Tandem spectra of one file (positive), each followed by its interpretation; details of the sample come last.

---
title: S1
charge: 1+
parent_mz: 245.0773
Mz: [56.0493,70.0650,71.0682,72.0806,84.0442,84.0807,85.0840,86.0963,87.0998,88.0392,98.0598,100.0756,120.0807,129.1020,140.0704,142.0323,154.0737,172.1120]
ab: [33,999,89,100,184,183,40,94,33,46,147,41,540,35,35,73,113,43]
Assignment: Best ion formula, uncertain: C9H13N2O6+. The call may need more than this one scan. Estimated probability 0.68. It comes off at 1.4 min.
Fragment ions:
70.0650: C4H8N+
72.0806: C4H10N+
84.0442: C4H6NO+
84.0807: C5H10N+
88.0392: C3H6NO2+
98.0598: C5H8NO+
100.0756: C5H10NO+
120.0807: C8H10N+
154.0737: C7H10N2O2+•
Possible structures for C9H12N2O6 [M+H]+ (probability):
PyroGlu-Asp, O=C(O)CC(NC(=O)C1CCC(=O)N1)C(=O)O, p=21%
none of these, p=79%

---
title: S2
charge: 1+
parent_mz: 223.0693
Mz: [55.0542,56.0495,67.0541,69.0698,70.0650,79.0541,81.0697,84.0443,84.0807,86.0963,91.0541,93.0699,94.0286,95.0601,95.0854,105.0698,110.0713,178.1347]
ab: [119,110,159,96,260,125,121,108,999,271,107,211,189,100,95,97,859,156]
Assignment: Low-mass fragments fit 95.0601 C5H7N2+, 94.0286 C5H4NO+, 91.0541 C7H7+, 84.0807 C5H10N+, 84.0443 C4H6NO+, 81.0697 C6H9+, 79.0541 C6H7+, 70.0650 C4H8N+, 69.0698 C5H9+, 67.0541 C5H7+, 56.0495 C3H6N+, 55.0542 C4H7+. It comes off at 1.3 min.

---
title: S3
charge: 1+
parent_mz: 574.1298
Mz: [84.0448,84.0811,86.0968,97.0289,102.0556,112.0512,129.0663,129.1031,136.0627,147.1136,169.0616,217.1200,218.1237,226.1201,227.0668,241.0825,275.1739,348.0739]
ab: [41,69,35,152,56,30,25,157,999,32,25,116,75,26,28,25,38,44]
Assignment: Ion C19H25N7O12P+, likely [M+H]+ of C19H24N7O12P; structure open. Estimated probability 0.93. It comes off at 1.2 min.
Fragment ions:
84.0448: C4H6NO+
84.0811: C5H10N+
97.0289: C5H5O2+
102.0556: C4H8NO2+
129.1031: C6H13N2O+
217.1200: C10H13N6+
218.1237: C7H16N5O3+
Possible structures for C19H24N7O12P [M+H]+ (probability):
Nc1ncnc2c1ncn2C1OC(CO)C(OP(=O)(O)OCC2OC(n3ccc(=O)[nH]c3=O)C(O)C2O)C1O, p=25%
Uridylyladenosine, Nc1ncnc2c1ncn2C1OC(COP(=O)(O)OC2C(CO)OC(n3ccc(=O)[nH]c3=O)C2O)C(O)C1O, p=17%
none of these, p=58%

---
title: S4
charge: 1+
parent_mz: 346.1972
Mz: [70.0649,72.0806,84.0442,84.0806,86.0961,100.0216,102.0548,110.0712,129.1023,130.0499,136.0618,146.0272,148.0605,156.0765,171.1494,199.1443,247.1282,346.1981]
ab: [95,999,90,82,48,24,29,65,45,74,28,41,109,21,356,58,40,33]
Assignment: Tentatively Val-Val-Glu, CC(C)C(N)C(=O)NC(C(=O)NC(CCC(=O)O)C(=O)O)C(C)C or a related isomer (C15H27N3O6, [M+H]+). Likely class: Polypeptides. Estimated probability 0.63. It comes off at 1.4 min.
Fragment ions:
70.0649: C4H8N+
72.0806: C4H10N+
84.0442: C4H6NO+
84.0806: C5H10N+
86.0961: C5H12N+
110.0712: C5H8N3+
129.1023: C6H13N2O+
130.0499: C5H8NO3+
148.0605: C5H10NO4+
171.1494: C9H19N2O+
199.1443: C10H19N2O2+
346.1981: C15H28N3O6+ (precursor)
Possible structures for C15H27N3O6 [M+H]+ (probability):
Val-Val-Glu, CC(C)C(N)C(=O)NC(C(=O)NC(CCC(=O)O)C(=O)O)C(C)C, p=63%
none of these, p=37%

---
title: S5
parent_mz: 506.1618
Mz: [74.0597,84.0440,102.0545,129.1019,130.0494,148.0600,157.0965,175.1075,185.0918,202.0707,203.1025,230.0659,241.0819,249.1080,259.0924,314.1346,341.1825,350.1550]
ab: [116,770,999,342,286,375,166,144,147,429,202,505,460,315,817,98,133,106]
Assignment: Ranked ion formulas (unconfirmed): C19H28N3O13+ 0.28. Low-mass fragments fit 130.0494 C5H8NO3+, 102.0545 C4H8NO2+, 84.0440 C4H6NO+, 74.0597 C3H8NO+. It comes off at 1.5 min.

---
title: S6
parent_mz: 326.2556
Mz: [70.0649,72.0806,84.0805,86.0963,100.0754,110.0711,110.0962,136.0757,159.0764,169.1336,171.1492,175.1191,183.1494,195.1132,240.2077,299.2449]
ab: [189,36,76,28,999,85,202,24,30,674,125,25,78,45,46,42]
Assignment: Ranked ion formulas (unconfirmed): C16H32N5O2+ 0.30. Low-mass fragments fit 171.1492 C9H19N2O+, 169.1336 C9H17N2O+, 110.0962 C7H12N+, 110.0711 C5H8N3+, 100.0754 C5H10NO+, 84.0805 C5H10N+, 70.0649 C4H8N+. It comes off at 1.5 min.

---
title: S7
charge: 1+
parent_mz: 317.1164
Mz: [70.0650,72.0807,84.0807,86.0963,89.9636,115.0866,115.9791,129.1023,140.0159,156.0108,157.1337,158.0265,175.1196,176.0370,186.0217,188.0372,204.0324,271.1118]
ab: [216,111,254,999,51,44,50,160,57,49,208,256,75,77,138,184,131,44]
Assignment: Ranked ion formulas (unconfirmed): C13H21N2O5S+ 0.55. Top candidate: [M+H]+ of C13H20N2O5S. Assuming C13H21N2O5S+: main product ions: 271.1118 C12H19N2O3S+, 204.0324 C7H10NO4S+, 188.0372 C7H10NO3S+, 186.0217 C7H8NO3S+, 176.0370 C6H10NO3S+, 158.0265 C6H8NO2S+, 157.1337 C8H17N2O+, 156.0108 C6H6NO2S+, 140.0159 C6H6NOS+, 129.1023 C6H13N2O+, 115.9791 C3H2NO2S+, 115.0866 C5H11N2O+, 89.9636 CNO2S+, 86.0963 C5H12N+, 84.0807 C5H10N+, 72.0807 C4H10N+, 70.0650 C4H8N+. It comes off at 1.3 min.

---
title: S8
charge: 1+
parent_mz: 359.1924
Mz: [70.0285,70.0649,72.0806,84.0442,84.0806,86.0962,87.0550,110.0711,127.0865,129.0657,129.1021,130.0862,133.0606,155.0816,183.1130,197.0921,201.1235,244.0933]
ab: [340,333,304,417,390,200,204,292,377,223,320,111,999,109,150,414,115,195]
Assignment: Best ion formula, uncertain: C15H27N4O6+. This scan alone may not settle the call. Estimated probability 0.61. It comes off at 1.4 min.
Fragment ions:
70.0285: C3H4NO+
70.0649: C4H8N+
72.0806: C4H10N+
84.0442: C4H6NO+
84.0806: C5H10N+
86.0962: C5H12N+
87.0550: C3H7N2O+
110.0711: C5H8N3+
127.0865: C6H11N2O+
129.0657: C5H9N2O2+
129.1021: C6H13N2O+
130.0862: C6H12NO2+
133.0606: C4H9N2O3+
155.0816: C7H11N2O2+
183.1130: C9H15N2O2+
197.0921: C9H13N2O3+
201.1235: C9H17N2O3+
244.0933: C9H14N3O5+
Possible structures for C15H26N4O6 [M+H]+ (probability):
CC(C)C(NC(=O)C1CCCN1C(=O)CN)C(=O)NC(CO)C(=O)O (in silico), p=10%
none of these, p=90%

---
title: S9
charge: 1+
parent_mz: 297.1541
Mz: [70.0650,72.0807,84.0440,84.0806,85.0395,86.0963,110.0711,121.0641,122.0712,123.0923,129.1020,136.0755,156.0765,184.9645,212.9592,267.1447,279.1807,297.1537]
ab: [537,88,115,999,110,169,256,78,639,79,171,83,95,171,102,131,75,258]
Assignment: Ion C11H22N4NaO4+, likely [M+Na]+ of C11H22N4O4; structure open. Likely class: Carboxylic acids and derivatives. This ion alone may not settle the call. Estimated probability 0.83. It comes off at 1.4 min.
Fragment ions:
70.0650: C4H8N+
72.0807: C4H10N+
84.0440: C4H6NO+
84.0806: C5H10N+
85.0395: C3H5N2O+
86.0963: C5H12N+
110.0711: C5H8N3+
121.0641: C8H9O+
122.0712: C6H8N3+
123.0923: C7H11N2+
129.1020: C6H13N2O+
136.0755: C8H10NO+
156.0765: C6H10N3O2+
297.1537: C11H22N4NaO4+ (precursor)

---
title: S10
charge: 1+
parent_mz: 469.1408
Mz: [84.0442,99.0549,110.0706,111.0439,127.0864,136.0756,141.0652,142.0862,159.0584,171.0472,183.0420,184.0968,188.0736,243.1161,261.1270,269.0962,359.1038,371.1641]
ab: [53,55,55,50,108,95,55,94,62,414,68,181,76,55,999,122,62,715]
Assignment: Precursor loses H3PO4 to 371.1641. Low-mass fragments fit 142.0862 C7H12NO2+, 141.0652 C6H9N2O2+, 136.0756 C8H10NO+, 127.0864 C6H11N2O+, 110.0706 C5H8N3+, 99.0549 C4H7N2O+, 84.0442 C4H6NO+. It comes off at 1.4 min.

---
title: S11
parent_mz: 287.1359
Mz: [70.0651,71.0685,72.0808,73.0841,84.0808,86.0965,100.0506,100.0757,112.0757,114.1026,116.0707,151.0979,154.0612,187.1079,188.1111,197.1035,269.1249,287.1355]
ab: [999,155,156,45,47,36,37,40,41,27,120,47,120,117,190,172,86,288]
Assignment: Best ion formula, uncertain: C14H20N2NaO3+. The call may need more than this one scan. Estimated probability 0.55. It comes off at 1.4 min.
Fragment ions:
70.0651: C4H8N+
72.0808: C4H10N+
84.0808: C5H10N+
112.0757: C6H10NO+
116.0707: C5H10NO2+
187.1079: C8H15N2O3+
269.1249: C14H18N2NaO2+ (loss of H2O)
287.1355: C14H20N2NaO3+ (precursor)

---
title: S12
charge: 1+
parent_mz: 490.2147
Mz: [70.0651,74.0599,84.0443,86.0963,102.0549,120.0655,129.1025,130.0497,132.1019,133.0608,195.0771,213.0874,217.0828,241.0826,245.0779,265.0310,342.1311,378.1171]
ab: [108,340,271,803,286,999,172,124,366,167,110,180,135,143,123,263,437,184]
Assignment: Ion C19H32N5O10+, likely [M+H]+ of C19H31N5O10; structure open. Likely class: Polypeptides. This scan alone may not settle the call. Estimated probability 0.88. It comes off at 1.3 min.
Fragment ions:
70.0651: C4H8N+
74.0599: C3H8NO+
84.0443: C4H6NO+
86.0963: C5H12N+
102.0549: C4H8NO2+
120.0655: C4H10NO3+
129.1025: C6H13N2O+
130.0497: C5H8NO3+
132.1019: C6H14NO2+
133.0608: C4H9N2O3+
195.0771: C9H11N2O3+
213.0874: C9H13N2O4+
217.0828: C8H13N2O5+
241.0826: C10H13N2O5+
265.0310: C7H9N2O9+

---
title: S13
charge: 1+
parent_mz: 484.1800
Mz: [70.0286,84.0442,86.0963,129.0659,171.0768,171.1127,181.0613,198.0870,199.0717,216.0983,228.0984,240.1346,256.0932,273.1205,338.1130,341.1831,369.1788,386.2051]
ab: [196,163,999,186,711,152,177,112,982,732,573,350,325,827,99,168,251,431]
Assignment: Low-mass fragments fit 171.1127 C8H15N2O2+, 129.0659 C5H9N2O2+, 86.0963 C5H12N+, 84.0442 C4H6NO+, 70.0286 C3H4NO+. It comes off at 1.4 min.

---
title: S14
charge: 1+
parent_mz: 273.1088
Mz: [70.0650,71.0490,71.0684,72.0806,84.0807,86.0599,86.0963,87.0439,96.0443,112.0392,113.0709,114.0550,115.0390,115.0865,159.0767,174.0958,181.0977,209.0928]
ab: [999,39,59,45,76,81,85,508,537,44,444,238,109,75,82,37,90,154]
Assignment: Ion C11H17N2O6+, likely [M+H]+ of C11H16N2O6; structure open. Likely class: Carboxylic acids and derivatives. Estimated probability 0.71. It comes off at 1.3 min.
Fragment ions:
70.0650: C4H8N+
72.0806: C4H10N+
84.0807: C5H10N+
86.0599: C4H8NO+
86.0963: C5H12N+
87.0439: C4H7O2+
96.0443: C5H6NO+
112.0392: C5H6NO2+
113.0709: C5H9N2O+
114.0550: C5H8NO2+
115.0390: C5H7O3+
115.0865: C5H11N2O+
159.0767: C6H11N2O3+
181.0977: C9H13N2O2+ (loss of C2H4O4)
209.0928: C10H13N2O3+ (loss of CH2O2 + H2O)

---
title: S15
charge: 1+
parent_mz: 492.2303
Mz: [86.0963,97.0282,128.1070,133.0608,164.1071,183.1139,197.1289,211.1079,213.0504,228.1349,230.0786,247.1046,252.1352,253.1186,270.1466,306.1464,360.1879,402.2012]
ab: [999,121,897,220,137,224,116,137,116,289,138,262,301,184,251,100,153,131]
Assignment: Precursor loses C5H8O4 to 360.1879. Low-mass fragments fit 164.1071 C10H14NO+, 128.1070 C7H14NO+, 97.0282 C5H5O2+, 86.0963 C5H12N+. It comes off at 1.6 min.

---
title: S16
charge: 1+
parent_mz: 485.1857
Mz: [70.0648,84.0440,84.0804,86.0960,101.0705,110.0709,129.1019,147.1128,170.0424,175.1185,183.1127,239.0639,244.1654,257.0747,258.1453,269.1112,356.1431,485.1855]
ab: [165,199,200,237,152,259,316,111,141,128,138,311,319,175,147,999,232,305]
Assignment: Best ion formula, uncertain: C18H30N4NaO10+. Estimated probability 0.51. It comes off at 1.3 min.
Fragment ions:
70.0648: C4H8N+
84.0440: C4H6NO+
84.0804: C5H10N+
86.0960: C5H12N+
101.0705: C4H9N2O+
110.0709: C5H8N3+
129.1019: C6H13N2O+
147.1128: C6H15N2O2+
170.0424: C5H9NNaO4+
175.1185: C6H15N4O2+
183.1127: C9H15N2O2+
239.0639: C8H12N2NaO5+
244.1654: C11H22N3O3+
257.0747: C8H14N2NaO6+
269.1112: C10H18N2NaO5+
356.1431: C13H23N3NaO7+
485.1855: C18H30N4NaO10+ (precursor)

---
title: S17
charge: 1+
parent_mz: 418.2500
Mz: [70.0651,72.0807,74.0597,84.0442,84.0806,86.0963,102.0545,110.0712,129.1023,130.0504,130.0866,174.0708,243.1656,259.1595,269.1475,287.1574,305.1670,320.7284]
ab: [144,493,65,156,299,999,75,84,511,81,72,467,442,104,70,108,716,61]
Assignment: Low-mass fragments fit 130.0866 C6H12NO2+, 130.0504 C5H8NO3+, 129.1023 C6H13N2O+, 110.0712 C5H8N3+, 102.0545 C4H8NO2+, 86.0963 C5H12N+, 84.0806 C5H10N+, 84.0442 C4H6NO+, 74.0597 C3H8NO+, 72.0807 C4H10N+, 70.0651 C4H8N+. It comes off at 1.3 min.

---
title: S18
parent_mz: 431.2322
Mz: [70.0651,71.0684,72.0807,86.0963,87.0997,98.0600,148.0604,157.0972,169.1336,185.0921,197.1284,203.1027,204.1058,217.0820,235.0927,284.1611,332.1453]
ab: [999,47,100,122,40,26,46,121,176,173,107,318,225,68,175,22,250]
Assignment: Ion C18H32N5O7+, likely [M+H]+ of C18H31N5O7; structure open. The selected precursor is its M+1 isotope peak. Estimated probability 0.72. It comes off at 1.4 min.

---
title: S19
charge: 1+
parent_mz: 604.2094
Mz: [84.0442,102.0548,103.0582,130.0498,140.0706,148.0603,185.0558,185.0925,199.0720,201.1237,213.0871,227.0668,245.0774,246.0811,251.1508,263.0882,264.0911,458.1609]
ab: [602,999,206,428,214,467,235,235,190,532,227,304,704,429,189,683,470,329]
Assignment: Ion C23H34N5O14+, likely [M+H]+ of C23H33N5O14; structure open. This scan alone may not settle the call. Estimated probability 0.82. It comes off at 1.5 min.
Fragment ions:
84.0442: C4H6NO+
102.0548: C4H8NO2+
130.0498: C5H8NO3+
140.0706: C7H10NO2+
148.0603: C5H10NO4+
185.0558: C7H9N2O4+
185.0925: C8H13N2O3+
199.0720: C8H11N2O4+
201.1237: C9H17N2O3+
213.0871: C9H13N2O4+
227.0668: C9H11N2O5+
245.0774: C9H13N2O6+
246.0811: C6H16NO9+
251.1508: C12H19N4O2+
263.0882: C9H15N2O7+
458.1609: C15H28N3O13+
Possible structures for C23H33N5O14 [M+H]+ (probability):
CC(O)C(NC(=O)C1CCC(=O)N1)C(=O)NC(CCC(=O)O)C(=O)NC(CC(=O)O)C(=O)NC(CCC(=O)O)C(=O)O (in silico), p=11%
none of these, p=89%

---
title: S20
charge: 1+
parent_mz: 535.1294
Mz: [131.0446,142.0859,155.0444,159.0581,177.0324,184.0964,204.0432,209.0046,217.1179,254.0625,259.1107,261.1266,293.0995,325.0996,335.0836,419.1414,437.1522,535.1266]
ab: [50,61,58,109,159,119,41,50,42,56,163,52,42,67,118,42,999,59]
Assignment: Ion C16H32N4O10PS2+, likely [M+H]+ of C16H31N4O10PS2; structure open. Likely class: Carboxylic acids and derivatives. Estimated probability 0.73. It comes off at 1.5 min.
Fragment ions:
131.0446: C4H7N2O3+
142.0859: C7H12NO2+
155.0444: C6H7N2O3+
159.0581: C6H11N2OS+
184.0964: C9H14NO3+
204.0432: C6H10N3O3S+
437.1522: C16H29N4O6S2+ (loss of H3PO4)
535.1266: C16H32N4O10PS2+ (precursor)

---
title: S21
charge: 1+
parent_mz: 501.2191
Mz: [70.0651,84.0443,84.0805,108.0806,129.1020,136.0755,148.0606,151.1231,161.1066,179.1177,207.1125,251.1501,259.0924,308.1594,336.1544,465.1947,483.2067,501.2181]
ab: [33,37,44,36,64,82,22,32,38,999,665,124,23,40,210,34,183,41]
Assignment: Ranked ion formulas (unconfirmed): C21H33N4O10+ 0.51. Top candidate: [M+H]+ of C21H32N4O10. Assuming C21H33N4O10+: peaks explained: 483.2067 C21H31N4O9+, 336.1544 C16H22N3O5+, 308.1594 C15H22N3O4+, 251.1501 C12H19N4O2+, 207.1125 C11H15N2O2+, 179.1177 C10H15N2O+, 136.0755 C8H10NO+, 129.1020 C6H13N2O+, 84.0805 C5H10N+. Precursor loses H2O to 483.2067. It comes off at 1.4 min.

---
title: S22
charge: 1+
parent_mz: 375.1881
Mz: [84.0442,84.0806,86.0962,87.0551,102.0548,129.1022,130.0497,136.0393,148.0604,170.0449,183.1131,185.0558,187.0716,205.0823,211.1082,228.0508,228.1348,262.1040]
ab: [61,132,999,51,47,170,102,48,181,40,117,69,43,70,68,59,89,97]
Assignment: Tentatively Ile-Asp-Gln, CCC(C)C(N)C(=O)NC(CC(=O)O)C(=O)NC(CCC(N)=O)C(=O)O or a related isomer (C15H26N4O7, [M+H]+). Estimated probability 0.50. It comes off at 1.4 min.
Fragment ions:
84.0442: C4H6NO+
84.0806: C5H10N+
86.0962: C5H12N+
87.0551: C3H7N2O+
102.0548: C4H8NO2+
129.1022: C6H13N2O+
130.0497: C5H8NO3+
136.0393: C7H6NO2+
148.0604: C5H10NO4+
170.0449: C7H8NO4+
183.1131: C9H15N2O2+
185.0558: C7H9N2O4+
187.0716: C7H11N2O4+
205.0823: C7H13N2O5+
211.1082: C10H15N2O3+
228.0508: C9H10NO6+
228.1348: C10H18N3O3+
262.1040: C9H16N3O6+

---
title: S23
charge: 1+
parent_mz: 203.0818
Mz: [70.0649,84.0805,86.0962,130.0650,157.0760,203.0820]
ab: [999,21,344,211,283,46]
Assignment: Ion C11H11N2O2+, likely [M+H]+ of C11H10N2O2; structure open. It comes off at 1.4 min.

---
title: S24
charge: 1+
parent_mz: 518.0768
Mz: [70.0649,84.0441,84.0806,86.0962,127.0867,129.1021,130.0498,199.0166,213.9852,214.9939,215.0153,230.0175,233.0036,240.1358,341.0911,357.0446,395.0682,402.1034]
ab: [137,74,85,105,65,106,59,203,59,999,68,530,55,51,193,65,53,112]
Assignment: Low-mass fragments fit 130.0498 C5H8NO3+, 129.1021 C6H13N2O+, 127.0867 C6H11N2O+, 86.0962 C5H12N+, 84.0806 C5H10N+, 84.0441 C4H6NO+, 70.0649 C4H8N+. It comes off at 1.4 min.

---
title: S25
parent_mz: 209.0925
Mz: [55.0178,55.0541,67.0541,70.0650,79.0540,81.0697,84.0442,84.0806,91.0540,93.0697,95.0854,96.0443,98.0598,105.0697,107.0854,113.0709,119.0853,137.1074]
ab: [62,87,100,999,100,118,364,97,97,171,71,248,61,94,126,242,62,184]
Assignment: Ion C10H13N2O3+, likely [M+H]+ of C10H12N2O3; structure open. Likely class: Carboxylic acids and derivatives. Estimated probability 0.80. It comes off at 1.3 min.
Fragment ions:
55.0178: C3H3O+
55.0541: C4H7+
67.0541: C5H7+
70.0650: C4H8N+
79.0540: C6H7+
81.0697: C6H9+
84.0442: C4H6NO+
84.0806: C5H10N+
91.0540: C7H7+
93.0697: C7H9+
95.0854: C7H11+
96.0443: C5H6NO+
98.0598: C5H8NO+
105.0697: C8H9+
107.0854: C8H11+
113.0709: C5H9N2O+ (loss of C5H4O2)
119.0853: C9H11+ (loss of CH2N2O3)
137.1074: C8H13N2+ (loss of C2O3)

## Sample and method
Species: Escherichia coli
Instrument: Orbitrap ID-X
Extract: methanol pellet extraction
Medium: LB
Method: Orbitrap ID-X LC-MS/MS
Project: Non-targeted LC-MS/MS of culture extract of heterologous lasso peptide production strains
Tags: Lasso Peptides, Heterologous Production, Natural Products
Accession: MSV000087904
